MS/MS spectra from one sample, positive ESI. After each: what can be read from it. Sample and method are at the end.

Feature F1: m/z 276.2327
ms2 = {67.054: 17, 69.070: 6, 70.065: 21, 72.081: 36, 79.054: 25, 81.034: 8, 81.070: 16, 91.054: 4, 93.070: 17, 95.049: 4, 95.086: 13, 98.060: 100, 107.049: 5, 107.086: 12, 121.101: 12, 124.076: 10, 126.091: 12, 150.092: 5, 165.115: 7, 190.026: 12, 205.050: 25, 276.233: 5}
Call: A weak lead: FA 14:3 amide of pyrrolidine, C18H29NO, [M+H]+. Retention time: 788 s.
Peak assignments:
- 67.054 = C5H7+
- 69.070 = C5H9+
- 70.065 = C4H8N+
- 72.081 = C4H10N+
- 79.054 = C6H7+
- 81.034 = C5H5O+
- 81.070 = C6H9+
- 91.054 = C7H7+
- 93.070 = C7H9+
- 95.049 = C6H7O+
- 95.086 = C7H11+
- 98.060 = C5H8NO+
- 107.049 = C7H7O+
- 107.086 = C8H11+
- 121.101 = C9H13+
- 124.076 = C7H10NO+
- 126.091 = C7H12NO+
- 150.092 = C9H12NO+
- 276.233 = C18H30NO+ (precursor)

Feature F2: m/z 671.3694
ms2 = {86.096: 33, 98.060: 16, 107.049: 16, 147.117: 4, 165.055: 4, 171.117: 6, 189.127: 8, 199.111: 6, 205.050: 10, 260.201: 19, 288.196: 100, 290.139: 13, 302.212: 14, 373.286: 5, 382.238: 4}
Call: Low-mass fragments fit 171.117 C13H15+, 107.049 C7H7O+, 98.060 C5H8NO+, 86.096 C5H12N+. Possible markers: 86.096 (leucine or isoleucine immonium). Candidate ion formulas, none certain: C40H51N2O7+ (95% of fragment height). Retention time: 789 s.

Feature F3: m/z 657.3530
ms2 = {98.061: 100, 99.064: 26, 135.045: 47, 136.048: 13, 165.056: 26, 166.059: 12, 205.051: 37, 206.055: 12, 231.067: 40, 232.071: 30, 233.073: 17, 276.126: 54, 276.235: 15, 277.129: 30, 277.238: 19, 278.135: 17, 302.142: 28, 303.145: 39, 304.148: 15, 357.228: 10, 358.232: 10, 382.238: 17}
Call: [M+H]+ of C39H48N2O7; best candidate, uncertain: CNC1C=CC2C(CC=CC2c2cc(C3CCC4C(O)CC(c5c(CO)c(O)c(O)c(OC)c5CC5=CN=CC5)OC4C3)ccc2O)C1. Likely class: Diarylheptanoids. Another ion of the same compound would help confirm this. Retention time: 784 s.
Peak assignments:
- 98.061 = C5H8NO+
- 135.045 = C8H7O2+
- 231.067 = C16H9NO+•
- 276.126 = C18H16N2O+•
- 277.129 = C12H21O7+
- 302.142 = C20H18N2O+•
- 303.145 = C14H23O7+
- 357.228 = C19H33O6+
- 382.238 = C24H32NO3+

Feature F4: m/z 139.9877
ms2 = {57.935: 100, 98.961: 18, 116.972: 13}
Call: Reads as inorganic or metal-containing ion. Retention time: 794 s.

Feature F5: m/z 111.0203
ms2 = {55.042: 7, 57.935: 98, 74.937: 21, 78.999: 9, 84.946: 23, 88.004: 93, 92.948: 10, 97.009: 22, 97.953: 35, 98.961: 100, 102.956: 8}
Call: Reads as inorganic or metal-containing ion. Retention time: 792 s.

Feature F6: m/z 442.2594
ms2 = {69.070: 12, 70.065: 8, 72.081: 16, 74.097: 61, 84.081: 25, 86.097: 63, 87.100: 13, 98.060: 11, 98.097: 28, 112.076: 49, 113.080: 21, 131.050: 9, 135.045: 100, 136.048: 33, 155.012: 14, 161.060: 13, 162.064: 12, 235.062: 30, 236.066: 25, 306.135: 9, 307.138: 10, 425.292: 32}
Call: Ion C26H36NO5+, likely [M+H]+ of C26H35NO5; structure open. A better scan would help confirm this. Retention time: 790 s.
Peak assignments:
- 69.070 = C5H9+
- 70.065 = C4H8N+
- 72.081 = C4H10N+
- 74.097 = C4H12N+
- 84.081 = C5H10N+
- 86.097 = C5H12N+
- 98.060 = C5H8NO+
- 98.097 = C6H12N+
- 112.076 = C6H10NO+
- 131.050 = C9H7O+
- 135.045 = C8H7O2+
- 161.060 = C10H9O2+
- 235.062 = C15H9NO2+•

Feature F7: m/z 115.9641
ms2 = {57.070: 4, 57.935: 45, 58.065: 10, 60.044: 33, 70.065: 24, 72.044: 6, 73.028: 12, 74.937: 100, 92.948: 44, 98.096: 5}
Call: Likely nickel adduct ion: NiC2H4NO+. Retention time: 786 s.

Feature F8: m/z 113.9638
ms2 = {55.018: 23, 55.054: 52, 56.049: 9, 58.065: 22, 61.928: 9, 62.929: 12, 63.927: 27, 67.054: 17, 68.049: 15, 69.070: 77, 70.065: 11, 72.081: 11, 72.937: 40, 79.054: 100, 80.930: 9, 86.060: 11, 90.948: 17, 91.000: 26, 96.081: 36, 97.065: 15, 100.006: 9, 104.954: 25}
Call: No confident match or formula. Retention time: 791 s.

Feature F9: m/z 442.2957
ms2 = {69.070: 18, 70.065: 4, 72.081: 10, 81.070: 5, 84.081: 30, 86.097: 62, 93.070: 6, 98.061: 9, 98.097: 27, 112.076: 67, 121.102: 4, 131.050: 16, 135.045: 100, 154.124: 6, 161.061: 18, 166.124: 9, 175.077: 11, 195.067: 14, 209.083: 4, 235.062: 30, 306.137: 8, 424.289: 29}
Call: Ion formula probably C27H40NO4+. Retention time: 790 s.
Peak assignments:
- 69.070 = C5H9+
- 70.065 = C4H8N+
- 72.081 = C4H10N+
- 81.070 = C6H9+
- 84.081 = C5H10N+
- 86.097 = C5H12N+
- 93.070 = C7H9+
- 98.061 = C5H8NO+
- 98.097 = C6H12N+
- 112.076 = C6H10NO+
- 121.102 = C9H13+
- 195.067 = C13H9NO+•

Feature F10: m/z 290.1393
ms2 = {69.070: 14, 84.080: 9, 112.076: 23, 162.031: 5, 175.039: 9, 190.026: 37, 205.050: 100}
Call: Tentatively COc1cc2c(cc1C=CC(=O)N1CCCCC1)OCO2 or a related isomer (C16H19NO4, [M+H]+). Retention time: 792 s.
Chance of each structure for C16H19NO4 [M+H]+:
- 0.40 COc1cc2c(cc1C=CC(=O)N1CCCCC1)OCO2
- 0.04 COc1cc(C=CC(=O)N2CCCCC2)cc2c1OCO2
- 0.56 none of these
Peak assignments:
- 69.070 = C5H9+
- 84.080 = C5H10N+
- 112.076 = C6H10NO+
- 175.039 = C10H7O3+
- 190.026 = C10H6O4+•
- 205.050 = C11H9O4+

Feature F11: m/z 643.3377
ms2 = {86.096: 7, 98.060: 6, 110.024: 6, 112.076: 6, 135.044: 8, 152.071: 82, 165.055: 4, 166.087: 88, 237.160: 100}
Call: Low-mass fragments fit 166.087 C9H12NO2+, 152.071 C8H10NO2+, 112.076 C6H10NO+, 110.024 C5H4NO2+, 98.060 C5H8NO+, 86.096 C5H12N+. Candidate ion formulas, none certain: C38H47N2O7+ (92% of fragment height). Retention time: 787 s.

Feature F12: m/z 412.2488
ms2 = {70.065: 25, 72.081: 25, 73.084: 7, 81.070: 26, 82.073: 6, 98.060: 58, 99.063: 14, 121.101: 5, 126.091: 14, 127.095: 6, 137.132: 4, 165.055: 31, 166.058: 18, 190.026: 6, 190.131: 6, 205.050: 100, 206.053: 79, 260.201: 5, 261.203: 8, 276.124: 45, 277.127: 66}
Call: Ion C25H34NO4+, likely [M+H]+ of C25H33NO4; structure open. A better scan would help confirm this. Retention time: 789 s.
Peak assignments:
- 70.065 = C4H8N+
- 72.081 = C4H10N+
- 81.070 = C6H9+
- 98.060 = C5H8NO+
- 121.101 = C9H13+
- 126.091 = C7H12NO+
- 137.132 = C10H17+
- 165.055 = C9H9O3+
- 205.050 = C11H9O4+
- 260.201 = C17H26NO+
- 276.124 = C15H18NO4+

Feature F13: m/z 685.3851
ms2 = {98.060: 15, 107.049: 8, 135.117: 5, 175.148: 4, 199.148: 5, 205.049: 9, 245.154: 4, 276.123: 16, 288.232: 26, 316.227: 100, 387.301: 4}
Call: Low-mass fragments fit 135.117 C10H15+, 107.049 C7H7O+, 98.060 C5H8NO+. Candidate ion formulas, none certain: C41H53N2O7+ (100% of fragment height). Retention time: 793 s.

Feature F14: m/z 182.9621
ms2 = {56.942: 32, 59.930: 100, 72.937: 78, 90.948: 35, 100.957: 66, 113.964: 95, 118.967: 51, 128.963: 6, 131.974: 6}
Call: Reads as inorganic or metal-containing ion. Retention time: 793 s.

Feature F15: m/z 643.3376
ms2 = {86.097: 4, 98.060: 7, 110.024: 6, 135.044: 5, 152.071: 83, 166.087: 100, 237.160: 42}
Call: Ion formula probably C38H47N2O7+. Likely class: Benzodioxoles. A better scan would help confirm this. Retention time: 793 s.
Peak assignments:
- 86.097 = C5H12N+
- 98.060 = C5H8NO+
- 110.024 = C5H4NO2+
- 135.044 = C8H7O2+
- 152.071 = C8H10NO2+
- 166.087 = C9H12NO2+
- 237.160 = C13H21N2O2+

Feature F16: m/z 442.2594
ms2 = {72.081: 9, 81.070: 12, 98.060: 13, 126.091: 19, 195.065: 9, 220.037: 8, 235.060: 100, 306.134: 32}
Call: Ion C26H36NO5+, likely [M+H]+ of C26H35NO5; structure open. Retention time: 793 s.
Peak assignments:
- 72.081 = C4H10N+
- 81.070 = C6H9+
- 98.060 = C5H8NO+
- 126.091 = C7H12NO+
- 195.065 = C10H11O4+
- 235.060 = C12H11O5+
- 306.134 = C16H20NO5+

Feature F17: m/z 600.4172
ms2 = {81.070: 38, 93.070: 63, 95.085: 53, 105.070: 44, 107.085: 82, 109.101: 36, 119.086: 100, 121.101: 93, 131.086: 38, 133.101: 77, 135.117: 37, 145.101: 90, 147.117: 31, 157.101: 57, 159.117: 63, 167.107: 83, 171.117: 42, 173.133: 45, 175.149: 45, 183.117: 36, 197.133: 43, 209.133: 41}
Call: Low-mass fragments fit 173.133 C13H17+, 171.117 C13H15+, 167.107 C10H15O2+, 159.117 C12H15+, 157.101 C12H13+, 147.117 C11H15+, 145.101 C11H13+, 135.117 C10H15+, 133.101 C10H13+, 131.086 C10H11+, 121.101 C9H13+, 119.086 C9H11+, 109.101 C8H13+, 107.085 C8H11+, 105.070 C8H9+, 95.085 C7H11+, 93.070 C7H9+, 81.070 C6H9+. Candidate ion formulas, none certain: C36H59NO4P+ (100% of fragment height). Retention time: 788 s.

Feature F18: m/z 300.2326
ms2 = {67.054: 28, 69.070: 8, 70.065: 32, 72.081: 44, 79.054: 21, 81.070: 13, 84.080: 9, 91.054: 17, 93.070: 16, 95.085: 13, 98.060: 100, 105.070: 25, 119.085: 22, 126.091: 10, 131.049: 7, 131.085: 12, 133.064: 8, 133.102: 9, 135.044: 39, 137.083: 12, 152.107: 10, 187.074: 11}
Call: Ion C20H30NO+, likely [M+H]+ of C20H29NO; structure open. Retention time: 793 s.
Peak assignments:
- 67.054 = C5H7+
- 69.070 = C5H9+
- 70.065 = C4H8N+
- 72.081 = C4H10N+
- 79.054 = C6H7+
- 81.070 = C6H9+
- 84.080 = C5H10N+
- 91.054 = C7H7+
- 93.070 = C7H9+
- 95.085 = C7H11+
- 98.060 = C5H8NO+
- 105.070 = C8H9+
- 119.085 = C9H11+
- 126.091 = C7H12NO+
- 131.049 = C9H7O+
- 131.085 = C10H11+
- 133.064 = C9H9O+
- 133.102 = C10H13+
- 137.083 = C8H11NO+•
- 152.107 = C9H14NO+

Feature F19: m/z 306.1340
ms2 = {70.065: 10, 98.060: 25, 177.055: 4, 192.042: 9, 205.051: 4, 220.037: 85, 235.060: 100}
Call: Tentatively COc1c(C=CC(=O)N2CCCC2)cc2c(c1OC)OCO2 or a related isomer (C16H19NO5, [M+H]+). Retention time: 788 s.
Chance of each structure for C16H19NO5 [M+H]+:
- 0.29 COc1c(C=CC(=O)N2CCCC2)cc2c(c1OC)OCO2
- 0.29 COc1cc(C=CC(=O)N2CCCC2)c(OC)c2c1OCO2
- 0.42 none of these
Peak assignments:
- 70.065 = C4H8N+
- 98.060 = C5H8NO+
- 177.055 = C10H9O3+
- 220.037 = C11H8O5+•
- 235.060 = C12H11O5+

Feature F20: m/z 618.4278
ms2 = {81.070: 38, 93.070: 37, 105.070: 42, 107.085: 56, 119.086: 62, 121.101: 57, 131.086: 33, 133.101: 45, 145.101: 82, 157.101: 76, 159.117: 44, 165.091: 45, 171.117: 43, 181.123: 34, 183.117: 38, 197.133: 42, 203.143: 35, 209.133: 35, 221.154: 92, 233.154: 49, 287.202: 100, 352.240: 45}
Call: Low-mass fragments fit 171.117 C13H15+, 165.091 C10H13O2+, 159.117 C12H15+, 157.101 C12H13+, 145.101 C11H13+, 133.101 C10H13+, 131.086 C10H11+, 121.101 C9H13+, 119.086 C9H11+, 107.085 C8H11+, 105.070 C8H9+, 93.070 C7H9+, 81.070 C6H9+. Candidate ion formulas, none certain: C36H61NO5P+ (100% of fragment height). Retention time: 792 s.

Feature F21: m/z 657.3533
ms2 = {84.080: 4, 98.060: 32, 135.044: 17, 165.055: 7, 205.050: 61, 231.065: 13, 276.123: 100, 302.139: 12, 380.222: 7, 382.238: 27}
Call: Low-mass fragments fit 98.060 C5H8NO+. Candidate ion formulas, none certain: C31H53N4O9S+ (98% of fragment height). Retention time: 794 s.

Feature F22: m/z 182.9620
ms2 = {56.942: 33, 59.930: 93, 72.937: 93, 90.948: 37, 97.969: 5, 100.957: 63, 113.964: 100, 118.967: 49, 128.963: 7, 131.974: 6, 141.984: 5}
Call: Reads as inorganic or metal-containing ion. Retention time: 789 s.

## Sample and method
Species: Piper
Instrument: Orbitrap ID-X
Preparation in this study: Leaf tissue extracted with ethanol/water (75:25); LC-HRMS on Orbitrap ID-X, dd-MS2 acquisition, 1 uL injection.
Material: leaf
Extract: ethanol/water 75:25
Method: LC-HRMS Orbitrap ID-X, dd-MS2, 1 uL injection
Title: Piper Plants LC-HRMS Screening
